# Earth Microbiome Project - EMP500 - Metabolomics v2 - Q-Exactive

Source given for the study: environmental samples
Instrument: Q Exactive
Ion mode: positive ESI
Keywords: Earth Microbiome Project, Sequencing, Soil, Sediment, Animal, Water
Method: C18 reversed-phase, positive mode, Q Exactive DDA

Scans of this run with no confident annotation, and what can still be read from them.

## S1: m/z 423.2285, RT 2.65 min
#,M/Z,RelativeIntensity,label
1,83.086,4,C6H11+
2,107.049,7,C7H7O+
3,180.102,6,C10H14NO2+
4,220.097,5,C12H14NO3+
5,224.107,4,C15H14NO+
6,244.133,6,C15H18NO2+
7,257.165,7,C16H21N2O+
8,271.181,4,C17H23N2O+
9,294.149,16,C19H20NO2+
10,295.157,28,C19H21NO2+•
11,296.165,6,C19H22NO2+
12,298.144,6,C18H20NO3+
13,316.178,9,C18H24N2O3+•
14,317.186,8,C18H25N2O3+
15,350.199,10,C22H26N2O2+•
16,363.207,16,C23H27N2O2+
17,408.204,5,C24H28N2O4+•
18,423.228,100,C25H31N2O4+ (precursor)
C25H31N2O4+; most likely C25H30N2O4 as [M+H]+. No structure assigned.

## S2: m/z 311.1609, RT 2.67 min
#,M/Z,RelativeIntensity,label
1,84.081,1,
2,86.097,1,
3,140.071,15,C7H10NO2+
4,180.066,5,C9H10NO3+
5,197.092,1,
6,198.076,2,C9H12NO4+
7,209.092,1,
8,265.155,48,C14H21N2O3+
9,311.160,100,C15H23N2O5+ (precursor)
Ion formula probably C15H23N2O5+. This spectrum alone may not be enough to confirm it.

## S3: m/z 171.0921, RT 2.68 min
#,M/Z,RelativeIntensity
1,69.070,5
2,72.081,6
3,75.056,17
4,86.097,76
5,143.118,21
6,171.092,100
Ion formula C11H11N2+; adduct and structure open. May be an in-source fragment. Some main peaks are unassigned, so the spectrum may be mixed.

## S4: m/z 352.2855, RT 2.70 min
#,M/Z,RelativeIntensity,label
1,81.070,15,C6H9+
2,86.096,19,C5H12N+
3,95.086,22,C7H11+
4,107.086,18,C8H11+
5,110.071,67,
6,127.033,19,
7,145.102,16,C11H13+
8,147.117,18,C11H15+
9,149.133,18,C11H17+
10,156.077,21,
11,161.133,30,C12H17+
12,255.212,24,
13,257.227,23,C19H29+
14,281.227,54,C21H29+
15,299.237,60,C21H31O+
16,306.218,30,C19H30O3+•
17,317.249,19,
18,352.285,100,C21H38NO3+ (precursor)
Ion formula probably C21H38NO3+.
Chance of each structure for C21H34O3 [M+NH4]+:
CC(=O)C1(O)CCC2C3CCC4CC(O)CCC4(C)C3CCC21C (0.07)
5alpha-pregnan-3alpha,11beta-diol-20-one, CC(=O)C1CCC2C3CCC4CC(O)CCC4(C)C3C(O)CC12C (0.03)
something else (0.90)

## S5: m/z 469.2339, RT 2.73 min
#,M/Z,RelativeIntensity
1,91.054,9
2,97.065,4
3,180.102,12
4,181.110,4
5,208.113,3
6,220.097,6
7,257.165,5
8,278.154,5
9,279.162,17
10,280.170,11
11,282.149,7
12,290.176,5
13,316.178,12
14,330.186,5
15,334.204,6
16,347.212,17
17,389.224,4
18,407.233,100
Tentative formulas, best first: C26H33N2O6+, score 0.73. The first would be C26H32N2O6 as [M+H]+. If C26H33N2O6+: fragments: 407.233 C25H31N2O3+, 347.212 C23H27N2O+, 330.186 C23H24NO+, 290.176 C17H24NO3+, 282.149 C18H20NO2+, 280.170 C19H22NO+, 278.154 C19H20NO+, 257.165 C16H21N2O+, 220.097 C12H14NO3+, 180.102 C10H14NO2+, 91.054 C7H7+.

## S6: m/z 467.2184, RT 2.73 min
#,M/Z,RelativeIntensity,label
1,83.086,15,C6H11+
2,107.049,16,C7H7O+
3,180.102,28,C10H14NO2+
4,224.107,13,C15H14NO+
5,238.123,12,C16H16NO+
6,244.134,30,C15H18NO2+
7,257.165,20,C16H21N2O+
8,294.149,49,C19H20NO2+
9,295.157,75,C19H21NO2+•
10,296.164,13,C19H22NO2+
11,298.144,17,C18H20NO3+
12,316.178,20,C18H24N2O3+•
13,317.186,17,C18H25N2O3+
14,350.199,31,C22H26N2O2+•
15,363.207,44,C23H27N2O2+
16,408.205,23,C24H28N2O4+•
17,423.228,100,C25H31N2O4+
18,467.217,17,C26H31N2O6+ (precursor)
Ion formula probably C26H31N2O6+.

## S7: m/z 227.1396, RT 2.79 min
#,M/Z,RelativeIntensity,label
1,55.055,5,C4H7+
2,72.081,4,C4H10N+
3,83.086,10,C6H11+
4,86.097,100,C5H12N+
5,87.100,7,
6,110.071,26,
7,126.091,26,C7H12NO+
8,132.102,6,C6H14NO2+
9,133.087,24,
10,138.079,9,
11,138.091,15,C8H12NO+
12,147.084,10,
13,156.077,5,
14,156.102,16,C8H14NO2+
15,161.082,7,
16,176.082,12,
17,204.077,4,
18,220.108,8,
Ion formula C11H19N2O3+; adduct and structure open. A better scan would help confirm this.

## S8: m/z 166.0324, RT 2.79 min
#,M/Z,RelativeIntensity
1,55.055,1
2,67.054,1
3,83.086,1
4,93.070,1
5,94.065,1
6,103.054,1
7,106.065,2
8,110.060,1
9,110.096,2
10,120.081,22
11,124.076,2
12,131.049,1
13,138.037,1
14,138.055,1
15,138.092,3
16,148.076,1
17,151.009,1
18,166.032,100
Small ions: 106.065 C7H8N+, 94.065 C6H8N+.

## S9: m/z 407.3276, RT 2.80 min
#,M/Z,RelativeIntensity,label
1,70.065,12,C4H8N+
2,72.081,86,C4H10N+
3,84.081,32,C5H10N+
4,86.097,20,C5H12N+
5,96.081,6,C6H10N+
6,107.049,8,C7H7O+
7,114.091,34,C6H12NO+
8,120.081,6,C8H10N+
9,127.033,11,
10,128.041,8,
11,133.101,6,C10H13+
12,156.138,9,C9H18NO+
13,189.164,6,C14H21+
14,192.066,5,C10H10NO3+
15,279.162,5,
16,282.170,6,
17,336.253,34,C20H34NO3+
18,407.327,100,C24H43N2O3+ (precursor)
Ion formula probably C24H43N2O3+.

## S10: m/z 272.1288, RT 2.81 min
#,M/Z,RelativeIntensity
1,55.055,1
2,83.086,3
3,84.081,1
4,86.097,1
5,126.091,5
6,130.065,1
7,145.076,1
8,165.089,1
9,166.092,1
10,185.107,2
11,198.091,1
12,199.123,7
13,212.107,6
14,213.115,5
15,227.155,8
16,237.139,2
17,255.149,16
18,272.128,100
Ion formula probably C16H18NO3+. A better scan would help confirm this.

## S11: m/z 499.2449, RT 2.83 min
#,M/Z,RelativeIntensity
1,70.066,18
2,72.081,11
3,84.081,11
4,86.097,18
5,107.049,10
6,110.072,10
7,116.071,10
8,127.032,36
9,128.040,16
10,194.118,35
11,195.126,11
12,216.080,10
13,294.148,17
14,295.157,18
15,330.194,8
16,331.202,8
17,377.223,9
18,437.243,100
Small ions: 116.071 C5H10NO2+, 110.072 C5H8N3+, 107.049 C7H7O+, 86.097 C5H12N+, 84.081 C5H10N+, 72.081 C4H10N+, 70.066 C4H8N+. Possible markers: 86.097 (leucine or isoleucine immonium), 70.066 (proline immonium).

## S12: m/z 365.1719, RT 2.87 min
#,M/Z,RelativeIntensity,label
1,86.097,5,C5H12N+
2,107.049,12,C7H7O+
3,108.081,37,C7H10N+
4,110.060,6,C6H8NO+
5,127.032,7,
6,127.075,8,C7H11O2+
7,128.040,6,
8,136.076,18,C8H10NO+
9,157.076,6,C10H9N2+
10,168.102,23,C9H14NO2+
11,170.081,25,C8H12NO3+
12,175.087,7,C10H11N2O+
13,196.097,100,C10H14NO3+
14,277.155,14,C15H21N2O3+
15,305.150,26,C16H21N2O4+
16,319.165,7,C17H23N2O4+
17,347.161,21,C18H23N2O5+
18,348.134,18,
Ion formula probably C18H25N2O6+.

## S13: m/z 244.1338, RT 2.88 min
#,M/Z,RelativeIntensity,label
1,70.065,4,
2,81.070,3,
3,84.081,7,C5H10N+
4,86.097,5,C5H12N+
5,100.076,3,
6,116.071,3,
7,127.033,3,
8,128.041,3,
9,129.102,4,
10,156.066,5,
11,171.092,8,
12,181.102,6,C14H13+
13,186.092,4,C12H12NO+
14,199.111,3,
15,209.096,22,C15H13O+
16,212.083,6,
17,227.107,100,C15H15O2+
18,244.132,10,C15H18NO2+ (precursor)
Ion formula probably C15H18NO2+.

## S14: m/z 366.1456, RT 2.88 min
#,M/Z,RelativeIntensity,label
1,99.057,21,
2,107.051,42,
3,114.045,8,
4,127.052,12,
5,130.067,31,
6,134.062,14,
7,136.078,30,
8,146.062,21,
9,157.076,40,C10H9N2+
10,158.060,14,C10H8NO+
11,175.087,30,C10H11N2O+
12,221.092,24,C11H13N2O3+
13,233.092,13,C12H13N2O3+
14,242.093,21,C13H12N3O2+
15,293.129,15,C18H17N2O2+
16,320.140,33,C19H18N3O2+
17,348.134,100,C20H18N3O3+
18,366.145,46,C20H20N3O4+ (precursor)
C20H20N3O4+; most likely C20H19N3O4 as [M+H]+. No structure assigned. Class: Indoles and derivatives.
Chance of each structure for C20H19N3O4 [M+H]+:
O=C1NC(Cc2ccc(O)cc2)C(=O)N2C1CC1(O)c3ccccc3NC21 (0.43)
something else (0.57)

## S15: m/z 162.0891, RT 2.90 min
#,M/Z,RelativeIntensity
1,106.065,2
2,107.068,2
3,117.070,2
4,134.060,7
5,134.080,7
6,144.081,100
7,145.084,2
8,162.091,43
Ion formula C8H13NNaO+; adduct and structure open. Another ion of the same compound would help confirm this.

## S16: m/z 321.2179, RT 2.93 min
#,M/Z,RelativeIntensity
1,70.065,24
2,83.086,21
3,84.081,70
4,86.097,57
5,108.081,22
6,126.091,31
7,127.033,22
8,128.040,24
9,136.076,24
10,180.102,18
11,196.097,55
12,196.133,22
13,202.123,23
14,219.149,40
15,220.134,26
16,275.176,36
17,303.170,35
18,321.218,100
Mass differences fit C2H6O to 275.176. Tentative formulas, best first: C18H29N2O3+, score 0.83. The first would be C18H28N2O3 as [M+H]+. If C18H29N2O3+: main product ions: 275.176 C16H23N2O2+, 220.134 C13H18NO2+, 219.149 C13H19N2O+, 202.123 C13H16NO+, 196.133 C11H18NO2+, 196.097 C10H14NO3+, 180.102 C10H14NO2+, 136.076 C8H10NO+, 126.091 C7H12NO+, 108.081 C7H10N+, 86.097 C5H12N+, 84.081 C5H10N+, 83.086 C6H11+, 70.065 C4H8N+.

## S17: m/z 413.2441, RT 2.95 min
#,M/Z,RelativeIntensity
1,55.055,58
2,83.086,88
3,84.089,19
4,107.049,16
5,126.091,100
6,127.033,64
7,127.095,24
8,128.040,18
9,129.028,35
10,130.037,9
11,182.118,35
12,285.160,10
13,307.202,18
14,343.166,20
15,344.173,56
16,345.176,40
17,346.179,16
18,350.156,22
Small ions: 126.091 C7H12NO+, 107.049 C7H7O+, 83.086 C6H11+.

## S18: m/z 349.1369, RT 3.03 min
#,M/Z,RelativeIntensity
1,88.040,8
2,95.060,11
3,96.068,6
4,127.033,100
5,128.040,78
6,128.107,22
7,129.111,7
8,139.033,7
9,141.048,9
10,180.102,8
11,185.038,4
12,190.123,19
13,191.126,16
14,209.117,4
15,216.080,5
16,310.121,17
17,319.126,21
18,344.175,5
Mass differences fit CH2O to 319.126. Tentative formulas, best first: C21H21N2OS+, score 0.69. The first would be C21H20N2OS as [M+H]+. If C21H21N2OS+: fragment formulas: 319.126 C20H19N2S+, 216.080 C16H10N+, 190.123 C12H16NO+, 141.048 C6H9N2S+, 139.033 C6H7N2S+, 128.107 C7H14NO+, 127.033 C5H7N2S+, 95.060 C5H7N2+.

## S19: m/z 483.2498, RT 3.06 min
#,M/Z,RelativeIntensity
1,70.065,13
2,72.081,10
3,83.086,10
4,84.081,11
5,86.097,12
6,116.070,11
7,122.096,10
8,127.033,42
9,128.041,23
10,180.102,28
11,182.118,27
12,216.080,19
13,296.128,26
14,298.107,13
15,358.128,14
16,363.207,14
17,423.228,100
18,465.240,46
Mass differences fit H2O to 465.240, C2H4O2 to 423.228. Small ions: 122.096 C8H12N+, 116.070 C5H10NO2+, 86.097 C5H12N+, 84.081 C5H10N+, 83.086 C6H11+, 72.081 C4H10N+, 70.065 C4H8N+.

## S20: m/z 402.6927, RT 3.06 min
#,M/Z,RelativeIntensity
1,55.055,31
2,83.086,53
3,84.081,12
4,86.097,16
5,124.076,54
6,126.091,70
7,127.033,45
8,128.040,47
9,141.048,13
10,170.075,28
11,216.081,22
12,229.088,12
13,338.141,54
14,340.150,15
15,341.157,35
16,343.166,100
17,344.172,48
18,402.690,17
Small ions: 126.091 C7H12NO+, 124.076 C7H10NO+, 86.097 C5H12N+, 84.081 C5H10N+, 83.086 C6H11+. Possible markers: 86.097 (leucine or isoleucine immonium).

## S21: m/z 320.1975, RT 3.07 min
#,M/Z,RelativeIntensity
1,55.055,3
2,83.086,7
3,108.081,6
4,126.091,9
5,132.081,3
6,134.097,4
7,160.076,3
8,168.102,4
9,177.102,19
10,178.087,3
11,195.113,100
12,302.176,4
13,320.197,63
Tentative formulas, best first: C17H26N3O3+, score 0.82. The first would be C17H25N3O3 as [M+H]+. If C17H26N3O3+: main product ions: 195.113 C10H15N2O2+, 177.102 C10H13N2O+, 168.102 C9H14NO2+, 126.091 C7H12NO+, 108.081 C7H10N+, 83.086 C6H11+.

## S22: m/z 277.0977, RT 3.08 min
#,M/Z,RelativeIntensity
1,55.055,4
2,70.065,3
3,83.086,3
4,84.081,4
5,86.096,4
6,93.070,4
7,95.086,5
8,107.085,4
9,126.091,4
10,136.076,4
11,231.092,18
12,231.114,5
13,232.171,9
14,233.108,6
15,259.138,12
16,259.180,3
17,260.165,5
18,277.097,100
Mass differences fit CO2 to 233.108, CH2O2 to 231.092. Small ions: 136.076 C8H10NO+, 126.091 C7H12NO+, 107.085 C8H11+, 95.086 C7H11+, 93.070 C7H9+, 86.096 C5H12N+, 84.081 C5H10N+, 83.086 C6H11+, 70.065 C4H8N+, 55.055 C4H7+. Possible markers: 136.076 (tyrosine immonium), 86.096 (leucine or isoleucine immonium), 84.081 (lysine or pipecolate immonium).

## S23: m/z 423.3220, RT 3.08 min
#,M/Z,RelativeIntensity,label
1,67.055,6,C5H7+
2,70.066,6,C4H8N+
3,72.081,92,C4H10N+
4,82.065,7,C5H8N+
5,83.049,7,C5H7O+
6,84.081,14,C5H10N+
7,86.097,7,C5H12N+
8,94.065,15,C6H8N+
9,112.076,38,C6H10NO+
10,127.033,14,
11,128.041,8,
12,128.071,6,C6H10NO2+
13,130.086,32,C6H12NO2+
14,133.101,8,C10H13+
15,189.164,8,C14H21+
16,216.088,9,
17,352.248,52,C20H34NO4+
18,423.322,100,C24H43N2O4+ (precursor)
Ion formula probably C24H43N2O4+.

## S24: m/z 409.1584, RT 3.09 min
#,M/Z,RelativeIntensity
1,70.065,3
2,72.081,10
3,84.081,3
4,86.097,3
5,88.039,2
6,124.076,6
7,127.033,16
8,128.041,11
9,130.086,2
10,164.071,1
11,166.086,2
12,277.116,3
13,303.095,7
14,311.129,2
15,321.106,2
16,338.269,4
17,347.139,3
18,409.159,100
Tentative formulas, best first: C23H25N2O3S+, score 0.73. The first would be C23H24N2O3S as [M+H]+. If C23H25N2O3S+: fragment formulas: 347.139 C21H19N2O3+, 321.106 C19H17N2OS+, 303.095 C19H15N2S+, 166.086 C9H12NO2+, 164.071 C9H10NO2+, 130.086 C6H12NO2+, 127.033 C5H7N2S+, 124.076 C7H10NO+, 88.039 C3H6NO2+, 86.097 C5H12N+, 84.081 C5H10N+, 72.081 C4H10N+, 70.065 C4H8N+.

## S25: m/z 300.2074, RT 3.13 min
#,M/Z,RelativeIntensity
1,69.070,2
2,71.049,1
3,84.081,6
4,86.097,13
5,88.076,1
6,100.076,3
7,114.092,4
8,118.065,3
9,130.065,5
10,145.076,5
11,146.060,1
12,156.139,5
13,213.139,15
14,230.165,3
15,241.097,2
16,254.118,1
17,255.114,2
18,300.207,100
Tentative formulas, best first: C18H26N3O+, score 0.62. The first would be C18H25N3O as [M+H]+. If C18H26N3O+: fragments: 230.165 C14H20N3+, 213.139 C14H17N2+, 156.139 C9H18NO+, 146.060 C9H8NO+, 145.076 C9H9N2+, 130.065 C9H8N+, 118.065 C8H8N+, 114.092 C6H12NO+, 100.076 C5H10NO+, 88.076 C4H10NO+, 86.097 C5H12N+, 84.081 C5H10N+, 71.049 C4H7O+, 69.070 C5H9+.
